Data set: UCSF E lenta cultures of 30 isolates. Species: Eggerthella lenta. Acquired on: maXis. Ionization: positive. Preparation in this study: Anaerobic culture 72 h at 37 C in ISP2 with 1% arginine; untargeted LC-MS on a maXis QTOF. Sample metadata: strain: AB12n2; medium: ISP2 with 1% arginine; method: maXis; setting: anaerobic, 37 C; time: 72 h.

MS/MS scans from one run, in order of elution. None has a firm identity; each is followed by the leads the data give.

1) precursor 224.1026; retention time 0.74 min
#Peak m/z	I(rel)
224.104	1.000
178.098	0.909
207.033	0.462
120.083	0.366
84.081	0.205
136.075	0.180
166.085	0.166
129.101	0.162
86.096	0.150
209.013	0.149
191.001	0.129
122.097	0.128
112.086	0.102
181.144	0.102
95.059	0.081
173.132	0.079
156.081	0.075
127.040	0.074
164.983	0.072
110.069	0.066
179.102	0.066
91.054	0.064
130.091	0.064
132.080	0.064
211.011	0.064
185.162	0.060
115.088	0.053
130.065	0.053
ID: Best ion formula, uncertain: C10H14N3O3+. A better scan would help confirm this.

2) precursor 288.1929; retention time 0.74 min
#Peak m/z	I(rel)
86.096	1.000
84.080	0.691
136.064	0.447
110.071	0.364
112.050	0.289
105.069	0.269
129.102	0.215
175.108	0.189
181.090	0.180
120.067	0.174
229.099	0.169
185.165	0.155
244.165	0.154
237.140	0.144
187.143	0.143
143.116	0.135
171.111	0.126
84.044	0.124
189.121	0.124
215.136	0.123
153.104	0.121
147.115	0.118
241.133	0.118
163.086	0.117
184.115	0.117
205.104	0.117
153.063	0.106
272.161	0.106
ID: Best ion formula, uncertain: C13H26N3O4+. A better scan would help confirm this.
Fragment ions: 84.044 C4H6NO+; 86.096 C5H12N+; 105.069 C8H9+ loss of C5H17N3O4; 110.071 C5H8N3+ loss of C8H18O4; 112.050 C4H6N3O+ loss of C9H20O3; 129.102 C6H13N2O+ loss of C7H13NO3; 136.064 C7H8N2O+•; 175.108 C7H15N2O3+ loss of C6H11NO; 185.165 C10H21N2O+ loss of C3H5NO3; 244.165 C11H22N3O3+ loss of C2H4O; 272.161 C12H22N3O4+ loss of CH4

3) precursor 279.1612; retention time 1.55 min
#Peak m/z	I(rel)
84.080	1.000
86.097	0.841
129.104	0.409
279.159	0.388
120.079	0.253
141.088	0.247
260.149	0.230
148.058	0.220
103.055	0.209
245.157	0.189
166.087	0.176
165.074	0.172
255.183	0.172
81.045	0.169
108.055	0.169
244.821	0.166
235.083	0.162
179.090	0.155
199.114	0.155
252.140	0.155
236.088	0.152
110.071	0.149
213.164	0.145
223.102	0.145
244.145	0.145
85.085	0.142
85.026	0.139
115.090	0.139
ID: Low-mass fragments fit 103.055 C8H7+, 86.097 C5H12N+, 84.080 C5H10N+, 81.045 C4H5N2+. Formula: undetermined. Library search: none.

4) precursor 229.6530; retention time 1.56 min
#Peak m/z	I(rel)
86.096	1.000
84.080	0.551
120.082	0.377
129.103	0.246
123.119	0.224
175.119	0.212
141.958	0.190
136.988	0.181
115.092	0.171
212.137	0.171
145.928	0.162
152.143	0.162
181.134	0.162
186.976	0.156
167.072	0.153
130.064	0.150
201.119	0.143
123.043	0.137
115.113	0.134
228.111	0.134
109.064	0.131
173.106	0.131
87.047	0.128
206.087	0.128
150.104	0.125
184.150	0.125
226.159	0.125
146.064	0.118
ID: Formula: undetermined. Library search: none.

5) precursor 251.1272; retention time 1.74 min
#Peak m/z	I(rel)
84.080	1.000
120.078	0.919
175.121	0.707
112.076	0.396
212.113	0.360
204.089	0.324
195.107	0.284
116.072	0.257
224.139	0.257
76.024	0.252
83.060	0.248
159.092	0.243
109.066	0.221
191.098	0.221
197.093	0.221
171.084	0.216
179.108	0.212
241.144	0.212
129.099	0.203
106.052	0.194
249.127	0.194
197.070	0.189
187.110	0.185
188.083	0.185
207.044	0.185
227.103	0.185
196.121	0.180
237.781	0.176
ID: Low-mass fragments fit 159.092 C10H11N2+, 116.072 C5H10NO2+, 84.080 C5H10N+, 83.060 C4H7N2+. Formula: undetermined. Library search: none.

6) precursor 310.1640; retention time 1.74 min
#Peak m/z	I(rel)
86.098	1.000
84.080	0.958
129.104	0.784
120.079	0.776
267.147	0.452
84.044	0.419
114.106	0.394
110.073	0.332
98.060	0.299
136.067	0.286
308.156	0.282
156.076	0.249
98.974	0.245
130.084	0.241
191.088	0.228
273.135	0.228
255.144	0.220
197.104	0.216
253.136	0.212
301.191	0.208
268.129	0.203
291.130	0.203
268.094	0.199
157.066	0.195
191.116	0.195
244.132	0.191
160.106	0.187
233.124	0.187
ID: Low-mass fragments fit 84.080 C5H10N+, 84.044 C4H6NO+. Formula: undetermined. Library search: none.

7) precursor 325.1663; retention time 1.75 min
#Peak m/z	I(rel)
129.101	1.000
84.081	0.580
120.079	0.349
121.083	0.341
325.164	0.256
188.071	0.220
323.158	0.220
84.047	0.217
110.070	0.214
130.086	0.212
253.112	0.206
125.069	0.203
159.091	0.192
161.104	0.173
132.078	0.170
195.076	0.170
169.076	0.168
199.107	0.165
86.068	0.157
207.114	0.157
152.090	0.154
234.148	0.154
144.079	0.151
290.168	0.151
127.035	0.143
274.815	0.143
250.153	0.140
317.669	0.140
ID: Low-mass fragments fit 159.091 C10H11N2+, 84.081 C5H10N+. Formula: undetermined. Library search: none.

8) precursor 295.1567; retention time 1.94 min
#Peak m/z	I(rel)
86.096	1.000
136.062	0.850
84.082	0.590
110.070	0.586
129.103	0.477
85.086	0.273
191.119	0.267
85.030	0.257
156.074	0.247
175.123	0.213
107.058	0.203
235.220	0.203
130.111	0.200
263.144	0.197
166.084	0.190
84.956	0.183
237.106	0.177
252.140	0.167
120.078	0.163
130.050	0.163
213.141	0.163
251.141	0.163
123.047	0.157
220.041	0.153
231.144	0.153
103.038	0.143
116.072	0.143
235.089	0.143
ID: Low-mass fragments fit 129.103 C6H13N2O+, 86.096 C5H12N+, 84.082 C5H10N+. Formula: undetermined. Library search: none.

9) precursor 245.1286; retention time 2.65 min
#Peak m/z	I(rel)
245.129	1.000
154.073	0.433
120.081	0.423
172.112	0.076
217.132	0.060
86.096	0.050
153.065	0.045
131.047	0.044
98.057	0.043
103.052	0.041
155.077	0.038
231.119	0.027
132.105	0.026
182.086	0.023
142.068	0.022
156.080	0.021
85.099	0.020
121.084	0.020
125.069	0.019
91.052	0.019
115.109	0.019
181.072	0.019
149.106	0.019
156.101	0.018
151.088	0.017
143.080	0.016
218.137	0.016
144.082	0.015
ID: Tentatively cyclo(L-Phe-D-Pro), O=C1NC(Cc2ccccc2)C(=O)N2CCCC12 or a related isomer (C14H16N2O2, [M+H]+). A better scan would help confirm this.
Ranked candidates for C14H16N2O2 [M+H]+: cyclo(L-Phe-D-Pro), O=C1NC(Cc2ccccc2)C(=O)N2CCCC12 (0.53); not listed (0.47)
Fragment ions: 86.096 C5H12N+ loss of C9H5NO2; 120.081 C8H10N+ loss of C6H7NO2; 153.065 C7H9N2O2+ loss of C7H8; 154.073 C7H10N2O2+•; 172.112 C12H14N+ loss of C2H3NO2; 245.129 C14H17N2O2+ (precursor)

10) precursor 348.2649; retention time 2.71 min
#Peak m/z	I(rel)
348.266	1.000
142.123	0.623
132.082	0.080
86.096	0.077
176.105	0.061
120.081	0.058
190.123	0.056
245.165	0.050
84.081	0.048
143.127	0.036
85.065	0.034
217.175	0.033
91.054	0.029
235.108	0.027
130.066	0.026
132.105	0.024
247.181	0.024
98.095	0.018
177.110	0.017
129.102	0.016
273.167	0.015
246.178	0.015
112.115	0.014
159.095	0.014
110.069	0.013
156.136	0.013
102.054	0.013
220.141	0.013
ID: Likely formula C20H33N3O2 ([M+H]+, ion C20H34N3O2+).
Fragment ions: 84.081 C5H10N+; 85.065 C5H9O+; 86.096 C5H12N+; 91.054 C7H7+; 120.081 C8H10N+; 130.066 C9H8N+; 132.082 C9H10N+; 142.123 C8H16NO+; 190.123 C12H16NO+ loss of C8H18N2O; 245.165 C15H21N2O+ loss of C5H13NO; 348.266 C20H34N3O2+ (precursor)

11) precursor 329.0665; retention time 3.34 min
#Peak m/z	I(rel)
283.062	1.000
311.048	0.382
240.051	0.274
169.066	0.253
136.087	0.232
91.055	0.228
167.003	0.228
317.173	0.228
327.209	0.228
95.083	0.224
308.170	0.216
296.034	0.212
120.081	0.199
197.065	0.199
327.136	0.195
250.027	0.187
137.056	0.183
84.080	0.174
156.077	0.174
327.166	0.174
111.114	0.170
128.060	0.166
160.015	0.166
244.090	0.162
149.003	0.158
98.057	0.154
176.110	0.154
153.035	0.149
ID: Losses from the precursor: CH2O2 to 283.062, C6H8O6 to 153.035, C6H12O6 to 149.003. Low-mass fragments fit 120.081 C8H10N+, 91.055 C7H7+, 84.080 C5H10N+. Formula: undetermined. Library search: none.

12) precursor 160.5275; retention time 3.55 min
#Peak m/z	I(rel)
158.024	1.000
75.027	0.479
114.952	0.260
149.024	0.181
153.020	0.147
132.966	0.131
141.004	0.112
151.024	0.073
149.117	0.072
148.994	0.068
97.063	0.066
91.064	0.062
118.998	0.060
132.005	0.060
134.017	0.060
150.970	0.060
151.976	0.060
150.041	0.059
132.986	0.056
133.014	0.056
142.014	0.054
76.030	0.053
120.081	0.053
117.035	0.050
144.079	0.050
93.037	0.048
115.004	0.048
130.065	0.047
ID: Formula: undetermined. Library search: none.

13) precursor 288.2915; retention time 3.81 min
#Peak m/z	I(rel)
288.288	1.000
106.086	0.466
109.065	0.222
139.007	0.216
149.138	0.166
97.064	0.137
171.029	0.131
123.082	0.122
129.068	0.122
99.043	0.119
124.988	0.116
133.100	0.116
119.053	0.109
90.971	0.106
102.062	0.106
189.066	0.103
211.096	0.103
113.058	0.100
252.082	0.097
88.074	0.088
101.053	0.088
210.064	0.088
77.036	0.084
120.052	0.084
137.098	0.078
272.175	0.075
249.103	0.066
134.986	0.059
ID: Best ion formula, uncertain: C17H38NO2+.

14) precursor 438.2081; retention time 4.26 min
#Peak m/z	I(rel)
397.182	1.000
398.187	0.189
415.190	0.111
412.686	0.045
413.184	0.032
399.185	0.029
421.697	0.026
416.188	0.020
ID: Tentative formulas, best first: C29H28NO3+ (56% of fragment height). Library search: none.

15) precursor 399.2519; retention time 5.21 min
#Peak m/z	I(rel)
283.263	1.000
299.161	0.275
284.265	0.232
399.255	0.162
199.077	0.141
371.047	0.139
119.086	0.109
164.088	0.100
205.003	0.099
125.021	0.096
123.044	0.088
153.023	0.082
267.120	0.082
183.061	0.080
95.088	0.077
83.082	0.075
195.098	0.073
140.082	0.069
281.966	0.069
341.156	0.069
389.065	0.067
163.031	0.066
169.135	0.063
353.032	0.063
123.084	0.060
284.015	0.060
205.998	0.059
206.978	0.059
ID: Best ion formula, uncertain: C18H40O7P+. Much of the strong signal is not assigned to this ion.

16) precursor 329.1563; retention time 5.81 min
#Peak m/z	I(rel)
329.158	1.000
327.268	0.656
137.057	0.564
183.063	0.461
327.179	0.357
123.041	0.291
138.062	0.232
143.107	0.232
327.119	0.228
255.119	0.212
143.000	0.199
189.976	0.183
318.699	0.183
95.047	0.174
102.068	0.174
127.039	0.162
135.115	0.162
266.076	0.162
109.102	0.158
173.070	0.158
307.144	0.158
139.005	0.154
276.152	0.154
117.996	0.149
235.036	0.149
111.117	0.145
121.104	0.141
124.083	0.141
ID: Low-mass fragments fit 143.107 C8H15O2+, 111.117 C8H15+, 109.102 C8H13+. Formula: undetermined. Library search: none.

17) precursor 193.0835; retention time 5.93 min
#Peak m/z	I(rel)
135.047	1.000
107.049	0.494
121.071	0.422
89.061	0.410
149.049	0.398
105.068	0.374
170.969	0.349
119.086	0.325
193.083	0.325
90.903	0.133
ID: Low-mass fragments fit 89.061 C4H9O2+. Formula: undetermined. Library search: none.

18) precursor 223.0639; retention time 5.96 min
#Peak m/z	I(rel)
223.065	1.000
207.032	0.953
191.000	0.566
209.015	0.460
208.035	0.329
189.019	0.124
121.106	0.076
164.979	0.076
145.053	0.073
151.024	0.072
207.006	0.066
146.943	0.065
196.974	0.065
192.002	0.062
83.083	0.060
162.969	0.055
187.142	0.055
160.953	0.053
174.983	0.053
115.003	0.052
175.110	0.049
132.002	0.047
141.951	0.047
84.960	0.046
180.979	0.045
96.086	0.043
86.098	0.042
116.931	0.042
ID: Best ion formula, uncertain: C9H19S3+. A better scan would help confirm this.

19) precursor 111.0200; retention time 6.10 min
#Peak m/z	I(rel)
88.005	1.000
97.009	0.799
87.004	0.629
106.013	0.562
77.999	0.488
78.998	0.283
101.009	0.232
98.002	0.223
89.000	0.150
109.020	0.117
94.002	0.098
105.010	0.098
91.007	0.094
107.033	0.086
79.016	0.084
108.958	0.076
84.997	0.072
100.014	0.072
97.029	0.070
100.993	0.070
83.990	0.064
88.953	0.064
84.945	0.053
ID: Formula: undetermined. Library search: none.
